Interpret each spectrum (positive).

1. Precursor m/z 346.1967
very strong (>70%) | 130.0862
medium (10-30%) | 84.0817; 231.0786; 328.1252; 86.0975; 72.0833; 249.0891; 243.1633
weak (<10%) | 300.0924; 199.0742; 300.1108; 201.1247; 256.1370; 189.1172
Tentative composition C15H28N3O6+. Confidence 0.57. Observed at 2.7 min.
Peaks:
- 201.1247: C9H17N2O3+
- 199.0742: C13H11O2+
- 130.0862: C6H12NO2+
- 86.0975: C5H12N+
- 84.0817: C5H10N+

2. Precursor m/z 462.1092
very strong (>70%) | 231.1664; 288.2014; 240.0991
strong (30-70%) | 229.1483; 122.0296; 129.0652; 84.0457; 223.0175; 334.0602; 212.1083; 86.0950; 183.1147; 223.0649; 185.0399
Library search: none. Formula: undetermined. Observed at 2.8 min.

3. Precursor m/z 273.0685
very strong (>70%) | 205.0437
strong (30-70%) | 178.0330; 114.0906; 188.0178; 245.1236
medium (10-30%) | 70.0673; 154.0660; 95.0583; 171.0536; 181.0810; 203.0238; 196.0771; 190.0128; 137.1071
Tentative composition C14H13N2O2S+. Observed at 3.3 min.

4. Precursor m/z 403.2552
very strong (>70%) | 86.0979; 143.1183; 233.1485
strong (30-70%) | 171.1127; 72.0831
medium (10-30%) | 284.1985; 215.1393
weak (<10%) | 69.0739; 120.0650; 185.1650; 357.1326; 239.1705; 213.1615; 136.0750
Likely formula C18H34N4O6 ([M+H]+, ion C18H35N4O6+). Likely class: Polypeptides. Confidence 0.96. Observed at 3.3 min.
Peaks:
- 284.1985: C14H26N3O3+
- 239.1705: C8H23N4O4+
- 233.1485: C10H21N2O4+
- 215.1393: C10H19N2O3+
- 213.1615: C11H21N2O2+
- 185.1650: C10H21N2O+
- 171.1127: C8H15N2O2+
- 143.1183: C7H15N2O+
- 136.0750: C8H10NO+
- 120.0650: C4H10NO3+

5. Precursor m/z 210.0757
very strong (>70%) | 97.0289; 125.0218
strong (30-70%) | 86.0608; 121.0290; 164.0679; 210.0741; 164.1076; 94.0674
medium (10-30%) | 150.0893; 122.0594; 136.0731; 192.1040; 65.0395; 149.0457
The ion is C10H12NO4+. Observed at 2.7 min.

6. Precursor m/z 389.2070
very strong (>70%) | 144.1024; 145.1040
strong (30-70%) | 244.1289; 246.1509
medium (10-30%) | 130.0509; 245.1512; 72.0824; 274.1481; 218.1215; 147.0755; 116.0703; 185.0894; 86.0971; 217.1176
Likely formula C21H28N2O5 ([M+H]+, ion C21H29N2O5+). Confidence 0.85. Observed at 3.0 min.
Peaks:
- 274.1481: C19H18N2+•
- 246.1509: C15H20NO2+
- 245.1512: C11H21N2O4+
- 217.1176: C9H17N2O4+
- 147.0755: C5H11N2O3+
- 144.1024: C7H14NO2+
- 130.0509: C5H8NO3+
- 116.0703: C5H10NO2+
- 86.0971: C5H12N+

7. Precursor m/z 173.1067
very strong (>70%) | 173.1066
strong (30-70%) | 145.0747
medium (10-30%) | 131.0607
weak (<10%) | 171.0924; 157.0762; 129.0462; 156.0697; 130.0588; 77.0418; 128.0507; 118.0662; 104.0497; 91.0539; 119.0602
The ion is C11H13N2+. Observed at 3.0 min.

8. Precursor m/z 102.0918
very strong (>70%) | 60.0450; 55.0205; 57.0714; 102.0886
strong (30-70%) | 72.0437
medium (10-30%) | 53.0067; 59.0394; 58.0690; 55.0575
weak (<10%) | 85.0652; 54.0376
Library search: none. Formula: undetermined. Precursor loses C3H6 to 60.0450, CH3NO to 57.0714. Fragments with one fitting formula: 72.0437 C3H6NO+, 60.0450 C2H6NO+. Observed at 3.1 min.

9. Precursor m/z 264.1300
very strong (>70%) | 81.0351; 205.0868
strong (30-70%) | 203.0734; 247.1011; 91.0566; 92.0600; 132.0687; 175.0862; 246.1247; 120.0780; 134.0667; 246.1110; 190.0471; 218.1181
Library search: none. Formula: undetermined. Observed at 3.1 min.

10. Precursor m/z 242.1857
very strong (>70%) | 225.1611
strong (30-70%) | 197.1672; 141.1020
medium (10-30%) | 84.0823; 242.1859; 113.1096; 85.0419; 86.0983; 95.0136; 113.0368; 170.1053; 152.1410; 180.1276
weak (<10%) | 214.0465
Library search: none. Formula: undetermined. Observed at 2.6 min.

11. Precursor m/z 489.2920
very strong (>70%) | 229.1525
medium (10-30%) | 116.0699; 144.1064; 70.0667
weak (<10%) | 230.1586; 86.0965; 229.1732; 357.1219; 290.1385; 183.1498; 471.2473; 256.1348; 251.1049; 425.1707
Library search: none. Formula: undetermined. Fragments with one fitting formula: 116.0699 C5H10NO2+, 86.0965 C5H12N+. Observed at 2.9 min.

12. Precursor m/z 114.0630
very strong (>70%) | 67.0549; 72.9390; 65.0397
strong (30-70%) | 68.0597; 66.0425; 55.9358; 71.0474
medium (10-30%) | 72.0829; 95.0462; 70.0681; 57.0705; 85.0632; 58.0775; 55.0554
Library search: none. Formula: undetermined. Observed at 3.2 min.

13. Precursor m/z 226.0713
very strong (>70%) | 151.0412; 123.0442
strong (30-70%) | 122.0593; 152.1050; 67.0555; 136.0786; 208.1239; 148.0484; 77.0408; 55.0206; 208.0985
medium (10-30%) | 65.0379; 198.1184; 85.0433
Tentative composition C10H12NO5+. Some main peaks are unassigned, so the spectrum may be mixed. Observed at 3.1 min.

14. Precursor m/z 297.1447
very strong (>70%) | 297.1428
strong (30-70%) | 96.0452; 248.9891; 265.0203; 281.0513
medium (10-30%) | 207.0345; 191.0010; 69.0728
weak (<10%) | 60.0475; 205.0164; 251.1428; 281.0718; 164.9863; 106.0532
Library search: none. Formula: undetermined. Fragments with one fitting formula: 96.0452 C5H6NO+. Observed at 3.0 min.

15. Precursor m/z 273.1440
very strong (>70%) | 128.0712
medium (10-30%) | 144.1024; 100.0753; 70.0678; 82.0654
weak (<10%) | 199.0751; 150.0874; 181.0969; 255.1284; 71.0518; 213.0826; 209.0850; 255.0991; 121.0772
Likely formula C12H20N2O5 ([M+H]+, ion C12H21N2O5+). Confidence 0.80. Observed at 3.0 min.
Peaks:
- 181.0969: C9H13N2O2+
- 144.1024: C7H14NO2+
- 128.0712: C6H10NO2+
- 121.0772: C7H9N2+
- 100.0753: C5H10NO+
- 82.0654: C5H8N+

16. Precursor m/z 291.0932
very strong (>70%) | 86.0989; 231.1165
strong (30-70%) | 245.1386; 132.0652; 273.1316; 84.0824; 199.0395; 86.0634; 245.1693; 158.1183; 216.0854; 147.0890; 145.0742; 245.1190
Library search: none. Formula: undetermined. Fragments with one fitting formula: 132.0652 C5H10NO3+. Observed at 3.4 min.

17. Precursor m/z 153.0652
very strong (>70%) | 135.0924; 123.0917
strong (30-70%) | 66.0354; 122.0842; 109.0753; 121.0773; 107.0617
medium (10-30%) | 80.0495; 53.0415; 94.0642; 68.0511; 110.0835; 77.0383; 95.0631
Likely formula C7H8N2O2 ([M+H]+, ion C7H9N2O2+). Some main peaks are unassigned, so the spectrum may be mixed. Observed at 3.1 min.

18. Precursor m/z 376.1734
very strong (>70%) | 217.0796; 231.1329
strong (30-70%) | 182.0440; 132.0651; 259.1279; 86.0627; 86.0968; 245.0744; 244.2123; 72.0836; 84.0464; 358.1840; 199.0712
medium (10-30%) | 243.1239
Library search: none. Formula: undetermined. Fragments with one fitting formula: 132.0651 C5H10NO3+, 86.0968 C5H12N+. Possible markers: 86.0968 (leucine or isoleucine immonium). Observed at 3.1 min.

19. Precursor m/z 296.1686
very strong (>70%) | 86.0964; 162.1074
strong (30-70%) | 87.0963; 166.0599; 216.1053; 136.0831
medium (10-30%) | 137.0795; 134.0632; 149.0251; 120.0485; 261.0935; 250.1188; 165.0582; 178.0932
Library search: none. Formula: undetermined. Fragments with one fitting formula: 86.0964 C5H12N+. Possible markers: 86.0964 (leucine or isoleucine immonium). Observed at 3.0 min.

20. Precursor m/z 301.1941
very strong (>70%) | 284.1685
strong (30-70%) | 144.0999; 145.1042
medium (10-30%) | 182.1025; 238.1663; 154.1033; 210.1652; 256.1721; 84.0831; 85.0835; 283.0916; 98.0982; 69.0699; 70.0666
Tentative composition C14H26N3O4+. The selected precursor is its M+1 isotope peak. Observed at 3.2 min.

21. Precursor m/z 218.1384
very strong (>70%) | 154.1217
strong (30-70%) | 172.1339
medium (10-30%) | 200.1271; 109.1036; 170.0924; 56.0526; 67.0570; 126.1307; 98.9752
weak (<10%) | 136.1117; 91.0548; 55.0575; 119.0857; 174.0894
The ion is C10H20NO4+. Observed at 3.0 min.

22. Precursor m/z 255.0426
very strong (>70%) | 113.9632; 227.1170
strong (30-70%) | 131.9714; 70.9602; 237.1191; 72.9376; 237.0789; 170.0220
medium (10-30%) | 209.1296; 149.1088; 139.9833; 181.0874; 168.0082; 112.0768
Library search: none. Formula: undetermined. Fragments with one fitting formula: 112.0768 C6H10NO+. Observed at 3.3 min.

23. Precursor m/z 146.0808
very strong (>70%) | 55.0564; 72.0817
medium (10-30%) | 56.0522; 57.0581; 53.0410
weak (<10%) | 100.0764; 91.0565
Likely formula C6H11NO3 ([M+H]+, ion C6H12NO3+). Some main peaks are unassigned, so the spectrum may be mixed. Observed at 2.8 min.

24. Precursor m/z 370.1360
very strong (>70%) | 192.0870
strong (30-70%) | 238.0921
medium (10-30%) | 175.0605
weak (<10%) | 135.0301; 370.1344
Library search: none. Formula: undetermined. Observed at 2.8 min.

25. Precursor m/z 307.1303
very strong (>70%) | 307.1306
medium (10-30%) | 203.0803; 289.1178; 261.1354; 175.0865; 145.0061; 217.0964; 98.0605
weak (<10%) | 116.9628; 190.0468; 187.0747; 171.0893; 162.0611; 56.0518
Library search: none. Formula: undetermined. Observed at 2.9 min.

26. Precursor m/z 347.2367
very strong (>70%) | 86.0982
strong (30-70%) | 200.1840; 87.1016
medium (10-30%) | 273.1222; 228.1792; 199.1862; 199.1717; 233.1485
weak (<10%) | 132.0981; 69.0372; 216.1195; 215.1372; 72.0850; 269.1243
Tentative composition C16H32N3O5+. The selected precursor is its M+1 isotope peak. Observed at 3.2 min.

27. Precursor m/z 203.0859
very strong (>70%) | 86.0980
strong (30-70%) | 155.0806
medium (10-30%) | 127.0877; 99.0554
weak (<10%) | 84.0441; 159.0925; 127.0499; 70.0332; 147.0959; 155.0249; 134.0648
Tentative composition C8H15N2O2S+. The call may need more than this one scan. Observed at 2.9 min.

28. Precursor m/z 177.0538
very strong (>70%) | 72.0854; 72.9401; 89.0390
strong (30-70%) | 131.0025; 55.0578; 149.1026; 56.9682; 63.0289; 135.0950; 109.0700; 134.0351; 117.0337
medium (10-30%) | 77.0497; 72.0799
Tentative composition C10H9O3+. Possibly formed in the source. Some main peaks are unassigned, so the spectrum may be mixed. Observed at 3.4 min.

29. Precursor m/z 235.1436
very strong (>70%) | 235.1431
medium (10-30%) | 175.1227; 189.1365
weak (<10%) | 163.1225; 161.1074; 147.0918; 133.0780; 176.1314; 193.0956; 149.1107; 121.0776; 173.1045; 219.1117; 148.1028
Tentative composition C13H19N2O2+. The call may need more than this one scan. Confidence 0.60. Observed at 3.0 min.
Peaks:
- 235.1431: C13H19N2O2+ precursor
- 219.1117: C12H15N2O2+
- 176.1314: C11H16N2+•
- 175.1227: C11H15N2+
- 163.1225: C10H15N2+
- 161.1074: C10H13N2+
- 147.0918: C9H11N2+

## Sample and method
Source given for the study: vinegar
Instrument: Agilent 5977B,  TripleTOF5600
Material: commercial vinegar
Data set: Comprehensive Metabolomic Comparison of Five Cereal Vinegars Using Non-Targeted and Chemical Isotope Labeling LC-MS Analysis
